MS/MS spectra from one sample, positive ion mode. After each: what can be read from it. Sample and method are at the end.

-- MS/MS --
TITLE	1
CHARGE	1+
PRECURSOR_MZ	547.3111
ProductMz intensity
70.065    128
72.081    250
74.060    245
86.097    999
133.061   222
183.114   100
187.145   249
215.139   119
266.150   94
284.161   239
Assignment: Fragments with one fitting formula: 86.097 C5H12N+, 74.060 C3H8NO+, 72.081 C4H10N+, 70.065 C4H8N+. Often a marker: 86.097 (leucine or isoleucine immonium); isomers are possible. Formula: undetermined. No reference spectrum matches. Retention 1.6 min.

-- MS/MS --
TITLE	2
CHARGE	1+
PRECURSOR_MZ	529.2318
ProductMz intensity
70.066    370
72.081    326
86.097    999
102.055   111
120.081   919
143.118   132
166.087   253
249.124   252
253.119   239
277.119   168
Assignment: Ion C26H33N4O8+, likely [M+H]+ of C26H32N4O8; structure open. Estimated probability 0.85. Retention 2.4 min.
Candidates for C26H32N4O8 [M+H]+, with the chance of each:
NC(Cc1ccccc1)C(=O)NC(CCC(=O)O)C(=O)NC(CO)C(=O)NC(Cc1ccccc1)C(=O)O (in silico) (0.10)
NC(Cc1ccccc1)C(=O)NC(CCC(=O)O)C(=O)NC(Cc1ccccc1)C(=O)NC(CO)C(=O)O (in silico) (0.03)
other (0.87)

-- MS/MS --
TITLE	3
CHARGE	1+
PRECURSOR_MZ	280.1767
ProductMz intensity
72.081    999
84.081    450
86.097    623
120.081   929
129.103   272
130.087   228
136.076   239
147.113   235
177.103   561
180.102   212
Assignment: Fragments with one fitting formula: 147.113 C6H15N2O2+, 130.087 C6H12NO2+, 129.103 C6H13N2O+, 86.097 C5H12N+, 84.081 C5H10N+, 72.081 C4H10N+. Often a marker: 86.097 (leucine or isoleucine immonium), 84.081 (lysine or pipecolate immonium); isomers are possible. Ranked ion formulas (unconfirmed): C13H22N5O2+, score 0.11. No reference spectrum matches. Retention 1.0 min.

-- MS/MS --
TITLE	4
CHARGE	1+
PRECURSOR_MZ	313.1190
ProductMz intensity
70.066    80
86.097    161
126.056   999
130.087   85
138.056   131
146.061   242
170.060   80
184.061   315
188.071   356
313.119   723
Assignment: [M+H]+ of C17H16N2O4; best candidate, uncertain: Calipyridone C, Cc1cc(O)cc(=O)n1C(Cc1c[nH]c2ccccc12)C(=O)O. Estimated probability 0.50. Retention 2.3 min.
Candidates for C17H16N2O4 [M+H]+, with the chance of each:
Calipyridone C, Cc1cc(O)cc(=O)n1C(Cc1c[nH]c2ccccc12)C(=O)O (0.50)
2-(2,6-dihydroxyanilino)-3-(1H-indol-3-yl)propanoic acid, O=C(O)C(Cc1c[nH]c2ccccc12)Nc1c(O)cccc1O (0.03)
other (0.47)

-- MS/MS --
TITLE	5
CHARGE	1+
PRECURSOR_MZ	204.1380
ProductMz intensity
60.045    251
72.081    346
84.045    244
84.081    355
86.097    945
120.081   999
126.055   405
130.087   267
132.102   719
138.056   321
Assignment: Fragments with one fitting formula: 120.081 C8H10N+, 86.097 C5H12N+, 84.081 C5H10N+, 84.045 C4H6NO+, 72.081 C4H10N+, 60.045 C2H6NO+. Often a marker: 120.081 (phenylalanine immonium), 86.097 (leucine or isoleucine immonium), 84.081 (lysine or pipecolate immonium); isomers are possible. Formula: undetermined. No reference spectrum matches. Retention 0.9 min.

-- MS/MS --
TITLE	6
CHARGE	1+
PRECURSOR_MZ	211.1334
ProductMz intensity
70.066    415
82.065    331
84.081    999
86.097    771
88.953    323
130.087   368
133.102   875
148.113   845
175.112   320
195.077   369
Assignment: Mass differences fit 2 H2O to 175.112. Fragments with one fitting formula: 148.113 C10H14N+, 133.102 C10H13+, 86.097 C5H12N+. Often a marker: 86.097 (leucine or isoleucine immonium); isomers are possible. Formula: undetermined. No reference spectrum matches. Retention 2.0 min.

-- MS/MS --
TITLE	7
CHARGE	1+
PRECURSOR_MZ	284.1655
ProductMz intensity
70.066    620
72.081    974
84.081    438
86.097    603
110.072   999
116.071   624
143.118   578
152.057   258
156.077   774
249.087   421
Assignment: Fragments with one fitting formula: 110.072 C5H8N3+, 86.097 C5H12N+, 84.081 C5H10N+, 72.081 C4H10N+, 70.066 C4H8N+. Often a marker: 110.072 (histidine immonium), 86.097 (leucine or isoleucine immonium), 84.081 (lysine or pipecolate immonium); isomers are possible. Formula: undetermined. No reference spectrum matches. Retention 0.9 min.

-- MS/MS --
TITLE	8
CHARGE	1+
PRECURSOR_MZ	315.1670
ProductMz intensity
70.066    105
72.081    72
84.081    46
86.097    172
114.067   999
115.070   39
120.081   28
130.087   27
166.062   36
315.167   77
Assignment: Fragments with one fitting formula: 114.067 C4H8N3O+, 86.097 C5H12N+, 72.081 C4H10N+, 70.066 C4H8N+. Ranked ion formulas (unconfirmed): C13H23N4O5+, score 0.89. The first would be C13H22N4O5 as [M+H]+. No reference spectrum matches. Retention 1.9 min.

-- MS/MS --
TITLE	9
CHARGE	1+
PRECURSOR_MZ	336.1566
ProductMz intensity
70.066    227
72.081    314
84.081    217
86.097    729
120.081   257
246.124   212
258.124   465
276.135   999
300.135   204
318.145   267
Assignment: Mass differences fit H2O to 318.145, 2 H2O to 300.135, C2H4O2 to 276.135. Fragments with one fitting formula: 120.081 C8H10N+, 86.097 C5H12N+, 84.081 C5H10N+, 72.081 C4H10N+, 70.066 C4H8N+. Often a marker: 120.081 (phenylalanine immonium), 86.097 (leucine or isoleucine immonium), 84.081 (lysine or pipecolate immonium); isomers are possible. Ranked ion formulas (unconfirmed): C16H22N3O5+, score 0.61. The first would be C16H21N3O5 as [M+H]+. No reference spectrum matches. Retention 1.3 min.

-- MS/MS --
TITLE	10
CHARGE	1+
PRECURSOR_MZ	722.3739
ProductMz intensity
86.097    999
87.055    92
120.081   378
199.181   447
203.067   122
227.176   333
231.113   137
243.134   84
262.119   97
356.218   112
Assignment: Fragments with one fitting formula: 120.081 C8H10N+, 87.055 C3H7N2O+, 86.097 C5H12N+. Often a marker: 120.081 (phenylalanine immonium), 86.097 (leucine or isoleucine immonium); isomers are possible. Formula: undetermined. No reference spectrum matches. Retention 2.5 min.

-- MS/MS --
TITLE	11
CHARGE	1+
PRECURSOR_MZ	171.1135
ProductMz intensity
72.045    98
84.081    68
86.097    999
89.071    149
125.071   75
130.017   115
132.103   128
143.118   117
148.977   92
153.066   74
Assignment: Mass differences fit CO to 143.118. Ion C8H15N2O2+, likely [M+H]+ of C8H14N2O2; structure open. Estimated probability 0.77. Retention 0.7 min.

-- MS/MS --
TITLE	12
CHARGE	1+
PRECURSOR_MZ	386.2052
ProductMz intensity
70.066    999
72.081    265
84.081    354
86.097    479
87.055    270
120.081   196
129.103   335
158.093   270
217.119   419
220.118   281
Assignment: Fragments with one fitting formula: 158.093 C6H12N3O2+, 129.103 C6H13N2O+, 120.081 C8H10N+, 87.055 C3H7N2O+, 86.097 C5H12N+, 84.081 C5H10N+, 72.081 C4H10N+, 70.066 C4H8N+. Often a marker: 120.081 (phenylalanine immonium), 86.097 (leucine or isoleucine immonium), 84.081 (lysine or pipecolate immonium); isomers are possible. Formula: undetermined. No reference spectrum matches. Retention 0.6 min.

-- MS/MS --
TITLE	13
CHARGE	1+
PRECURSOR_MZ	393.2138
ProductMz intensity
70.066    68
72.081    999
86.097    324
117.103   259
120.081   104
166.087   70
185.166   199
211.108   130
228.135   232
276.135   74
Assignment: Likely Val-Gln-Phe, CC(C)C(N)C(=O)NC(CCC(N)=O)C(=O)NC(Cc1ccccc1)C(=O)O or a close isomer (C19H28N4O5, [M+H]+). Estimated probability 0.74. Retention 2.1 min.
Candidates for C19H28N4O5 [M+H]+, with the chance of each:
Val-Gln-Phe, CC(C)C(N)C(=O)NC(CCC(N)=O)C(=O)NC(Cc1ccccc1)C(=O)O (0.74)
other (0.26)

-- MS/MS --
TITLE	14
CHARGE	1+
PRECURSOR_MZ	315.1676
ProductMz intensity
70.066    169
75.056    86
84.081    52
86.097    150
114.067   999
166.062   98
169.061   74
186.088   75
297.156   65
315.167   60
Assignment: Best ion formula, uncertain: C13H23N4O5+. This spectrum alone may not be enough to confirm it. Estimated probability 0.58. Retention 0.7 min.

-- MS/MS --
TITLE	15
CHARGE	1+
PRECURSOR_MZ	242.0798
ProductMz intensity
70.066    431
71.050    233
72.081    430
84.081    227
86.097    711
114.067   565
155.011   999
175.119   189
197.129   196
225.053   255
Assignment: Mass differences fit NH3 to 225.053. Fragments with one fitting formula: 114.067 C4H8N3O+, 86.097 C5H12N+, 84.081 C5H10N+, 72.081 C4H10N+, 71.050 C4H7O+, 70.066 C4H8N+. Often a marker: 86.097 (leucine or isoleucine immonium), 84.081 (lysine or pipecolate immonium), 70.066 (proline immonium); isomers are possible. Formula: undetermined. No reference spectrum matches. Retention 0.8 min.

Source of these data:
Organism or sample type: Mus musculus
Instrument: Q-Exactive
This injection: material: feces
Project: assorted dataset
